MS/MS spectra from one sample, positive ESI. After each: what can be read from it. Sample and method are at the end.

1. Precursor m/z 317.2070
{"peaks": [[302.045,0.242],[239.142,0.237,"C17H19O+ (loss of C3H10O2)"],[169.102,0.246,"C13H13+"],[162.973,0.308],[147.079,0.782,"C10H11O+"],[128.062,0.256],[121.100,0.379,"C9H13+"],[119.084,1.000,"C9H11+"],[118.977,0.232],[114.089,0.246],[107.086,0.232,"C8H11+"],[107.049,0.507,"C7H7O+"],[105.067,0.322],[95.084,0.431,"C7H11+"]]}
Ion formula probably C20H29O3+. Retention time: 8.6 min.
Candidates for C20H28O3 [M+H]+, with the chance of each: 15-deoxy-PGJ2, CCCCCC=CC=C1C(=O)C=CC1CC=CCCCC(=O)O (0.10) | 18-hydroxyretinoate, CC(C=CC1=C(CO)CCCC1(C)C)=CC=CC(C)=CC(=O)O (0.04) | Vouacapenic acid, CC1c2ccoc2CC2C1CCC1C(C)(C(=O)O)CCCC21C (0.03) | something else (0.83)

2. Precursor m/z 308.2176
{"peaks": [[308.222,1.000],[291.214,0.068],[290.211,0.304,"C18H28NO2+ (loss of H2O)"],[263.219,0.168],[262.216,0.969,"C17H28NO+ (loss of CH2O2)"],[248.201,0.079,"C16H26NO+ (loss of C2H4O2)"]]}
Ion formula probably C18H30NO3+. Retention time: 9.0 min.

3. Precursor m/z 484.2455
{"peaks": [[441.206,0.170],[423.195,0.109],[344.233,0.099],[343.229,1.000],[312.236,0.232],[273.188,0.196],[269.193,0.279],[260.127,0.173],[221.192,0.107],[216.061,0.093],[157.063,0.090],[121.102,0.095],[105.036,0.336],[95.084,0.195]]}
Candidate ion formulas, none certain: C28H38NO4S+ 0.15. Neutral losses: C2H8NO4P to 343.229. Low-mass fragments fit 121.102 C9H13+. Retention time: 9.2 min.

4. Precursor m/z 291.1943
{"peaks": [[274.193,0.206],[273.189,1.000],[245.192,0.452],[157.064,0.113,"C11H9O+"],[135.118,0.167,"C10H15+"],[129.069,0.155,"C10H9+"],[121.100,0.154,"C9H13+"],[111.116,0.368,"C8H15+"],[109.100,0.402,"C8H13+"],[107.084,0.218,"C8H11+"],[98.104,0.127],[97.100,0.717,"C7H13+"],[97.063,0.111,"C6H9O+"],[95.084,0.407,"C7H11+"]]}
Ion formula probably C18H27O3+. Retention time: 8.2 min.

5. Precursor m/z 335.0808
{"peaks": [[319.094,0.201],[318.076,0.249],[317.076,0.705,"C19H13N2OS+ (loss of H2O)"],[259.041,0.223],[258.157,0.137],[257.152,0.273],[254.082,1.000],[239.028,0.438,"C13H7N2OS+ (loss of C6H8O)"],[231.078,0.139,"C17H11O+"],[211.036,0.126],[179.967,0.129],[129.069,0.271,"C10H9+"],[125.034,0.289,"C5H5N2O2+"],[117.069,0.125,"C9H9+"]]}
C19H15N2O2S+; most likely C19H14N2O2S as [M+H]+. No structure assigned. A better scan would help confirm this. Retention time: 8.6 min.

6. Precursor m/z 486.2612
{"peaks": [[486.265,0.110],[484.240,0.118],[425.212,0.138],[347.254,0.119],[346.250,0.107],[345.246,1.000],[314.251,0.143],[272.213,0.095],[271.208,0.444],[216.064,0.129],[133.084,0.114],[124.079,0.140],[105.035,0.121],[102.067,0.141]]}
Candidate ion formulas, none certain: C23H40N3O6S+ 0.21. Neutral losses: C2H8NO4P to 345.246. Retention time: 9.7 min.

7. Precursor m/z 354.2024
{"peaks": [[354.207,1.000,"C22H28NO3+ (precursor)"],[336.195,0.151,"C22H26NO2+ (loss of H2O)"],[310.098,0.086],[309.206,0.089],[308.201,0.616,"C21H26NO+ (loss of CH2O2)"],[294.185,0.051,"C20H24NO+ (loss of C2H4O2)"],[282.104,0.038],[192.097,0.032],[191.094,0.041],[163.099,0.098],[162.089,0.039,"C10H12NO+"],[155.084,0.030,"C12H11+"],[128.070,0.159,"C6H10NO2+"],[117.070,0.028,"C9H9+"]]}
Ion formula probably C22H28NO3+. Retention time: 8.9 min.

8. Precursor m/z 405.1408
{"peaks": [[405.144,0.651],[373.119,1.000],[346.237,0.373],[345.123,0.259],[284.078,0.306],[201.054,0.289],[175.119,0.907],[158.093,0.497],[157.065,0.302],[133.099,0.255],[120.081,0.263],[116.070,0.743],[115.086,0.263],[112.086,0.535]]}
Neutral losses: C2H4O2 to 345.123. Low-mass fragments fit 116.070 C5H10NO2+, 115.086 C5H11N2O+. Retention time: 8.1 min.

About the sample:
Organism or sample type: Photorhabdus or Xenorhabdus
Acquired on: impact
Preparation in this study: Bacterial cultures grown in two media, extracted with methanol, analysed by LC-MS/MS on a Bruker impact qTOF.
Sample metadata: material: bacterial culture extract; extract: methanol; method: Bruker impact qTOF LC-MS/MS
Study: PhotoXeno Thai screen
Tags: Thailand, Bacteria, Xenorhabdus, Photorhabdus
